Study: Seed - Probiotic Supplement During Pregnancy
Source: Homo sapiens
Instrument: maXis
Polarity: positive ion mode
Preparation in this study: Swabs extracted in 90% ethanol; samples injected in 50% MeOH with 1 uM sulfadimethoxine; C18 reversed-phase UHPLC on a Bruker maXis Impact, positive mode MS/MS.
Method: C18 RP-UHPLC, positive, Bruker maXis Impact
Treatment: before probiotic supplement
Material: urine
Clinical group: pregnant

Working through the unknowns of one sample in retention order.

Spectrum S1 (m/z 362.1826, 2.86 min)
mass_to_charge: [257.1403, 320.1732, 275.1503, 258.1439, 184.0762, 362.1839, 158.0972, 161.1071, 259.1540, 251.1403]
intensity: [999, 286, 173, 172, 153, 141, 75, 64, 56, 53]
Losses from the precursor: C2H2O to 320.1732. By mass alone: 158.0972 C11H12N+.

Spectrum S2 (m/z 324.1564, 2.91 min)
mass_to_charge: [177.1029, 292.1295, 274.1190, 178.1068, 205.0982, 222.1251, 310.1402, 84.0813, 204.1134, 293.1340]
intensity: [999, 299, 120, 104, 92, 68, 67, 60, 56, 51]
Best ion formula, uncertain: C15H22N3O5+. Estimated probability 0.81.
Peak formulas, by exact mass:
  310.1402 C14H20N3O5+ (CH2 lost)
  292.1295 C14H18N3O4+ (CH4O lost)
  274.1190 C14H16N3O3+ (CH6O2 lost)
  222.1251 C11H16N3O2+
  205.0982 C11H13N2O2+
  204.1134 C11H14N3O+
  177.1029 C10H13N2O+
  84.0813 C5H10N+

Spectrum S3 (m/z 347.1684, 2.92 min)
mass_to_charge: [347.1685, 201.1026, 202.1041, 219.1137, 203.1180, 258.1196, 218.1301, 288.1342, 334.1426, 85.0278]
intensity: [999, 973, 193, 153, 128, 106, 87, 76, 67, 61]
Unassigned.

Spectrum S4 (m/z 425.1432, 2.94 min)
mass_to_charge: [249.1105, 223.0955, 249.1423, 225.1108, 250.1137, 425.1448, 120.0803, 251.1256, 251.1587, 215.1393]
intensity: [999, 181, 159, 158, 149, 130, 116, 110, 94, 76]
Losses from the precursor: C6H8O6 to 249.1105.

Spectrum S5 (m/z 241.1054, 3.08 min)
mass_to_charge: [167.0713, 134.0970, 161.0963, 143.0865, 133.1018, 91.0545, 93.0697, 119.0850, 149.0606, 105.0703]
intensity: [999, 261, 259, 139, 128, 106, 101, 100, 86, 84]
By mass alone: 143.0865 C11H11+, 134.0970 C9H12N+, 105.0703 C8H9+, 93.0697 C7H9+, 91.0545 C7H7+.

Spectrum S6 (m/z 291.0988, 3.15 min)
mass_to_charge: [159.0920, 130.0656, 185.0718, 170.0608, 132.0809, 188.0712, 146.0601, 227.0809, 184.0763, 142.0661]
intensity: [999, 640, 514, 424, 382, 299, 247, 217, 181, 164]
[M+H]+ of C14H14N2O5; best candidate, uncertain: Malonyltryptophan, O=C(O)CC(=O)NC(Cc1c[nH]c2ccccc12)C(=O)O. Estimated probability 0.66.
Ranked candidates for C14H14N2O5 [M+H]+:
  Malonyltryptophan, O=C(O)CC(=O)NC(Cc1c[nH]c2ccccc12)C(=O)O 66%
  none of these 34%
Peak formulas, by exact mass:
  188.0712 C11H10NO2+
  185.0718 C11H9N2O+
  184.0763 C12H10NO+
  170.0608 C11H8NO+
  159.0920 C10H11N2+
  146.0601 C9H8NO+
  142.0661 C10H8N+
  132.0809 C9H10N+
  130.0656 C9H8N+

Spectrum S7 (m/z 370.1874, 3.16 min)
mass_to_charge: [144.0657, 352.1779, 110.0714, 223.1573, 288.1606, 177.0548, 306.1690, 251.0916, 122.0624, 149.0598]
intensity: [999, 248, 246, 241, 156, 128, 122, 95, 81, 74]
Losses from the precursor: H2O to 352.1779. By mass alone: 144.0657 C6H10NO3+, 110.0714 C5H8N3+.

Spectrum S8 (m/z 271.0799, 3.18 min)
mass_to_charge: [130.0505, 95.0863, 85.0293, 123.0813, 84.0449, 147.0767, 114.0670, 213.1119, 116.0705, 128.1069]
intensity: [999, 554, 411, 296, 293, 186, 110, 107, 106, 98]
Ion formula C10H16NaO7+; adduct and structure open. This ion alone may not settle the call.

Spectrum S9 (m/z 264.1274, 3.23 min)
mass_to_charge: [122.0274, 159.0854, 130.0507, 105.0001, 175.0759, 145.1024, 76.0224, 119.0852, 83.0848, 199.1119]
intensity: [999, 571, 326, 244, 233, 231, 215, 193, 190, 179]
By mass alone: 145.1024 C11H13+, 130.0507 C5H8NO3+.

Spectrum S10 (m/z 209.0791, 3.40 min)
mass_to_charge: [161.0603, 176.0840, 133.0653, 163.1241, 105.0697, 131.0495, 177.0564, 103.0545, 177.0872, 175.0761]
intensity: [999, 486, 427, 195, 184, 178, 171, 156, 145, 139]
By mass alone: 105.0697 C8H9+, 103.0545 C8H7+.

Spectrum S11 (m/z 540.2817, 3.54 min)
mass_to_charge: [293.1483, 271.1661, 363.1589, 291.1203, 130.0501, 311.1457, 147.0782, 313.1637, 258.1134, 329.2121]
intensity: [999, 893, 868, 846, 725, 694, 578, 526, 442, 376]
By mass alone: 130.0501 C5H8NO3+.

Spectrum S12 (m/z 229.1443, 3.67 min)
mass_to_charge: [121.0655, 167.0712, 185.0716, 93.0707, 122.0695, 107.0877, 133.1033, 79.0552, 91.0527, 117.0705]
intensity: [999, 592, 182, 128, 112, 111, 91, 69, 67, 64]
Ion C12H21O4+, likely [M+H]+ of C12H20O4; structure open. Estimated probability 0.85.
Peak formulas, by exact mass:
  167.0712 C9H11O3+ (C3H10O lost)
  121.0655 C8H9O+
  117.0705 C9H9+
  93.0707 C7H9+
  79.0552 C6H7+

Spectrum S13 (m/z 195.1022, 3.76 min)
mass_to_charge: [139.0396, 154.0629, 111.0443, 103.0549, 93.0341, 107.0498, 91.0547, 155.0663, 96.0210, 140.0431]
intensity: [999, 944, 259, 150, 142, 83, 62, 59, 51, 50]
Ion formula C11H15O3+; adduct and structure open. Estimated probability 1.00.
Peak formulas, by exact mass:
  154.0629 C8H10O3+•
  139.0396 C7H7O3+ (C4H8 lost)
  111.0443 C6H7O2+ (C5H8O lost)
  107.0498 C7H7O+ (C4H8O2 lost)
  103.0549 C8H7+ (C3H8O3 lost)
  93.0341 C6H5O+
  91.0547 C7H7+

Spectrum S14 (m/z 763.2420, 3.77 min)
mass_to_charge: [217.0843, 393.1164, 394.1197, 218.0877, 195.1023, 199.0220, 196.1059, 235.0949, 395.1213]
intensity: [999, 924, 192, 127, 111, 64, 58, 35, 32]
Ion C34H44NaO18+, likely [2M+Na]+ of C17H22O9; structure open. Class: Organooxygen compounds. This ion alone may not settle the call. Estimated probability 0.85.
Peak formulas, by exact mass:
  393.1164 C17H22NaO9+
  217.0843 C11H14NaO3+
  199.0220 C6H8NaO6+
  195.1023 C11H15O3+

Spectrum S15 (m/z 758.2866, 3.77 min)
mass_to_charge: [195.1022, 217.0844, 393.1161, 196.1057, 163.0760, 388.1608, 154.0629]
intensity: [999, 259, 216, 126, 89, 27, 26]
Ion C34H48NO18+, likely [2M+NH4]+ of C17H22O9; structure open. This ion alone may not settle the call. Estimated probability 0.82.
Peak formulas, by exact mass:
  393.1161 C29H15NO+•
  195.1022 C11H15O3+
  163.0760 C10H11O2+
